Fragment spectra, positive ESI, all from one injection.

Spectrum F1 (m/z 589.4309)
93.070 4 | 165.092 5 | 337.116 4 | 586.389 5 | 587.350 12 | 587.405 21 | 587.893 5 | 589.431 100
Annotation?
Ion formula probably C30H62NaO9+. This ion alone may not settle the call. RT 8.1 min.

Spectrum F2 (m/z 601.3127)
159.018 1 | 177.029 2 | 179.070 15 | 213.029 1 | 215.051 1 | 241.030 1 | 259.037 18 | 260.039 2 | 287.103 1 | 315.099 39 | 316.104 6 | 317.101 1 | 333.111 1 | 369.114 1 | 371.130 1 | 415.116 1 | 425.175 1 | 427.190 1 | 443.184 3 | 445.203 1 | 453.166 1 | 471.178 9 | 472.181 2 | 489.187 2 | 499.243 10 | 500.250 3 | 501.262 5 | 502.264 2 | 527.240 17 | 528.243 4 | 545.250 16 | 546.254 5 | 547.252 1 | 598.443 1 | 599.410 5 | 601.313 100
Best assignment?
Likely formula C28H51O10P ([M+Na]+, ion C28H51NaO10P+). A better scan would help confirm this. RT 8.2 min.
Peak formulas, by exact mass: 601.313 C28H51NaO10P+ (precursor) | 545.250 C24H43NaO10P+ loss of C4H8 | 527.240 C24H41NaO9P+ loss of C4H10O | 489.187 C20H35NaO10P+ loss of C8H16 | 471.178 C20H33NaO9P+ loss of C8H18O | 443.184 C19H33NaO8P+ loss of C9H18O2 | 177.029 C4H11NaO4P+

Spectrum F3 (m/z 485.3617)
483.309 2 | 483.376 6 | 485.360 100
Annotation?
Ion formula C29H50NaO4+; adduct and structure open. This ion alone may not settle the call. RT 8.2 min.

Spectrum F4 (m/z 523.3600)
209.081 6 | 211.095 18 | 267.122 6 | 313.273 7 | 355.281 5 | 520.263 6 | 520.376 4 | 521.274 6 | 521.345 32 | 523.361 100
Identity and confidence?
Ion formula probably C28H52NaO7+. RT 8.5 min.

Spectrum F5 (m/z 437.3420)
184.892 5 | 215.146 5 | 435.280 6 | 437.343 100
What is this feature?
Ion formula probably C30H45O2+. A better scan would help confirm this. RT 8.9 min.

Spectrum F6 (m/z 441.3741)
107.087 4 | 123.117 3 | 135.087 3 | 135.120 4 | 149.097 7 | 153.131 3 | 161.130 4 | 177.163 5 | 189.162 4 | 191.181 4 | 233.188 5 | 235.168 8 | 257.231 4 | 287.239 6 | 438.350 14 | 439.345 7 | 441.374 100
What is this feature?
Likely formula C30H48O2 ([M+H]+, ion C30H49O2+). RT 8.9 min.

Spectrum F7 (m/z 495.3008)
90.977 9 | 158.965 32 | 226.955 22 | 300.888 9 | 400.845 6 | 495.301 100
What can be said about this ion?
Ion formula C29H45NaO3P+; adduct and structure open. This ion alone may not settle the call. RT 9.3 min.

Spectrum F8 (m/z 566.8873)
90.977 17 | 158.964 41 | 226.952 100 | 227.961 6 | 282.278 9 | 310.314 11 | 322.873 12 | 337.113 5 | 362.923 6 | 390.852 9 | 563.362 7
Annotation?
Reads as inorganic or metal-containing ion. RT 9.5 min.

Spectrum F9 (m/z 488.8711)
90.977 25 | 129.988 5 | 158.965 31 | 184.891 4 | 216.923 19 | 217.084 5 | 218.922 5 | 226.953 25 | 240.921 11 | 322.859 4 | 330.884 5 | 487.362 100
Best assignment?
Reads as inorganic or metal-containing ion. RT 9.9 min.

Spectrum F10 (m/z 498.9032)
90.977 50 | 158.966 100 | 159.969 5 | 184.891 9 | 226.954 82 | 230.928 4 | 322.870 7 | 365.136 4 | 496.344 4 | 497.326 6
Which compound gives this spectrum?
Likely salt cluster ion: C7H3O10F6Na6+. RT 10.0 min.

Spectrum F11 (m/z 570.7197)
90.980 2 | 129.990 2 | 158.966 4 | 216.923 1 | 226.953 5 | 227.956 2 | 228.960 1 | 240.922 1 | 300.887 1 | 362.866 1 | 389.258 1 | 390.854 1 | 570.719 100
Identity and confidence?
Reads as inorganic or metal-containing ion. RT 10.1 min.

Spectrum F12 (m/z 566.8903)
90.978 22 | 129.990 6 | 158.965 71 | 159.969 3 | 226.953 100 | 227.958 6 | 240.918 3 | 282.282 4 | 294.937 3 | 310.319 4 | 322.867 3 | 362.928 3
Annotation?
Reads as inorganic or metal-containing ion. RT 10.1 min.

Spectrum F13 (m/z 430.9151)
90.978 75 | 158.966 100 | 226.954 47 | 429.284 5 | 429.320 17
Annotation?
Reads as inorganic or metal-containing ion. RT 10.1 min.

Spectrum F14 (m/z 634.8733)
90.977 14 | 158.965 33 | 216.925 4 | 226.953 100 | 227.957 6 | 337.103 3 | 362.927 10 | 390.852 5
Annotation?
Reads as inorganic or metal-containing ion. RT 10.1 min.

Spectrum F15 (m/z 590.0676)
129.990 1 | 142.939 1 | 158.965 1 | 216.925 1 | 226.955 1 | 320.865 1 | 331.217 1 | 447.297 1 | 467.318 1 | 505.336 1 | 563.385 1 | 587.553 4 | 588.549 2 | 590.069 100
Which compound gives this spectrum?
Reads as inorganic or metal-containing ion. RT 10.3 min.

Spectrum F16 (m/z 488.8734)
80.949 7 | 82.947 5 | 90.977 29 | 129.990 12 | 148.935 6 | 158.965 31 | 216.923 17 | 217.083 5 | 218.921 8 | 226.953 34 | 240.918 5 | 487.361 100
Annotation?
Reads as inorganic or metal-containing ion. RT 10.4 min.

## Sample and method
Species: Homo sapiens
Acquired on: impact
Extract: methanol-water (1:1)
Clinical group: healthy
Method: C18 reverse phase, positive ESI, Bruker Maxis Impact
Material: feces
Dataset: SEED Grants - - Fecal
